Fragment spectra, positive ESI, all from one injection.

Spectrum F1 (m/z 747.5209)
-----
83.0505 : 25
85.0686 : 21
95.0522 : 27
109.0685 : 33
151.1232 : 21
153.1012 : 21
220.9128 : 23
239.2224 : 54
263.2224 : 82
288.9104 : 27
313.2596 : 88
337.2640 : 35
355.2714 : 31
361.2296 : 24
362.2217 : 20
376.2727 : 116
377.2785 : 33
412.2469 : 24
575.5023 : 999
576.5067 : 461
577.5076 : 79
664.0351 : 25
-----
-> Ion C40H76O10P+, likely [M+H]+ of C40H75O10P; structure open. Likely class: Glycerophospholipids. Retention 5.9 min.
Peak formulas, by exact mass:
  263.2224 C14H31O4+
  575.5023 C37H67O4+

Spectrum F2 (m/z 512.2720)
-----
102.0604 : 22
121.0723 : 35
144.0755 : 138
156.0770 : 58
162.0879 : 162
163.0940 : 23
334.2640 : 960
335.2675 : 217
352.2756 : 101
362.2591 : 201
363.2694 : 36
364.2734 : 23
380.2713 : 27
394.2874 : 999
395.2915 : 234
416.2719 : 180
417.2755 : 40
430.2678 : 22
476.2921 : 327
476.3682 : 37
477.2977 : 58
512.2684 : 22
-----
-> Precursor loses HCl to 476.2921. Retention 6.1 min.

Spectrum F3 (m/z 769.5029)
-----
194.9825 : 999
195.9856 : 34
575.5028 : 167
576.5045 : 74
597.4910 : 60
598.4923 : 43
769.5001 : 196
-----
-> Best ion formula, uncertain: C40H75NaO10P+. Retention 6.3 min.
Peak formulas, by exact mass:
  597.4910 C39H65O4+
  769.5001 C40H75NaO10P+ precursor

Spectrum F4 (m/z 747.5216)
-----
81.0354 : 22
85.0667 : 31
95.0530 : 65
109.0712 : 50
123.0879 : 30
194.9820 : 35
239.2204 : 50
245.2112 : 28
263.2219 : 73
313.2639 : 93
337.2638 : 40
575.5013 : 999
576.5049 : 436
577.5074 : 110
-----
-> Ion C40H76O10P+, likely [M+H]+ of C40H75O10P; structure open. Likely class: Glycerophospholipids. Retention 6.3 min.
Peak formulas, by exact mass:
  263.2219 C14H31O4+
  575.5013 C37H67O4+

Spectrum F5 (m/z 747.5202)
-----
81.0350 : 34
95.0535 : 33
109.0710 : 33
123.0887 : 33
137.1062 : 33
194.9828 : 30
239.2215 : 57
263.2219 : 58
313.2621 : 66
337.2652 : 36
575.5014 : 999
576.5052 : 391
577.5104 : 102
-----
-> Ion C40H76O10P+, likely [M+H]+ of C40H75O10P; structure open. Likely class: Glycerophospholipids. Retention 6.9 min.
Peak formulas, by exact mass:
  263.2219 C14H31O4+
  575.5014 C37H67O4+

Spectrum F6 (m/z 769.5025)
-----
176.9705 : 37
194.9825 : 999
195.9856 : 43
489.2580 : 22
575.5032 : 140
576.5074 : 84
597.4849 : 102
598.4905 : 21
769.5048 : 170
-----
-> Best ion formula, uncertain: C40H75NaO10P+. Retention 6.9 min.

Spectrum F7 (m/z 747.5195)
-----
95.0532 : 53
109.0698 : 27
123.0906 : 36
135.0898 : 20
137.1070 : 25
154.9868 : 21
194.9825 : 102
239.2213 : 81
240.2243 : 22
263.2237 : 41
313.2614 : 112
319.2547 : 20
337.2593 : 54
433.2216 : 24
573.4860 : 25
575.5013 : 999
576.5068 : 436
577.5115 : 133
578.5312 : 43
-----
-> Ion C40H76O10P+, likely [M+H]+ of C40H75O10P; structure open. Retention 8.1 min.
Peak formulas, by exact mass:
  337.2593 C17H37O6+
  575.5013 C37H67O4+

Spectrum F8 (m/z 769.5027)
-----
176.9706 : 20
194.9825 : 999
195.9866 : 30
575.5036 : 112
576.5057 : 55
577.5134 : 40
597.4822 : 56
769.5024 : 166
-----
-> Best ion formula, uncertain: C40H75NaO10P+. Retention 8.2 min.

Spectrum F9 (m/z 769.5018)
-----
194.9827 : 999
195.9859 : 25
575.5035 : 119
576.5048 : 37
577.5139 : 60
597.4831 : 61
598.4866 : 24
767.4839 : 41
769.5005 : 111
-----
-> Best ion formula, uncertain: C40H75NaO10P+. Retention 8.7 min.

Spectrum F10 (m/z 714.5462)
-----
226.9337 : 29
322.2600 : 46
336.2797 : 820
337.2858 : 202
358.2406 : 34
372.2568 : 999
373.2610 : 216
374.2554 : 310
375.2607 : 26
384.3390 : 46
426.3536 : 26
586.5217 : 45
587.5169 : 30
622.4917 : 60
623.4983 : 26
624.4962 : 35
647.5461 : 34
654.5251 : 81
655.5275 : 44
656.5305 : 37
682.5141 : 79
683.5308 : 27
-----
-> Ranked ion formulas (unconfirmed): C40H77NO7P+, score 0.33. Retention 9.6 min.

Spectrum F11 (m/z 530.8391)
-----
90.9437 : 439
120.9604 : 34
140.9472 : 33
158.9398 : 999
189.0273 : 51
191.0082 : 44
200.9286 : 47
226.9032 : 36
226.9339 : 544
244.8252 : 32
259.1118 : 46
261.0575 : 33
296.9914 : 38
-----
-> Likely inorganic or metal-containing ion. Retention 10.4 min.

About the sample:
Organism listed for the study: Rivulariaceae
Acquired on: maXis
Preparation in this study: Cyanobacteria extracts and SPE fractions; UltiMate 3000 UPLC, Kinetex 1.7 um C18 column (50x2.1 mm), maXis Impact HD Q-TOF, ESI.
Method: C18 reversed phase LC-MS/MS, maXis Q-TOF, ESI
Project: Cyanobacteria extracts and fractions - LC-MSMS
Keywords: Rivulariaceae, Cyanobacteria
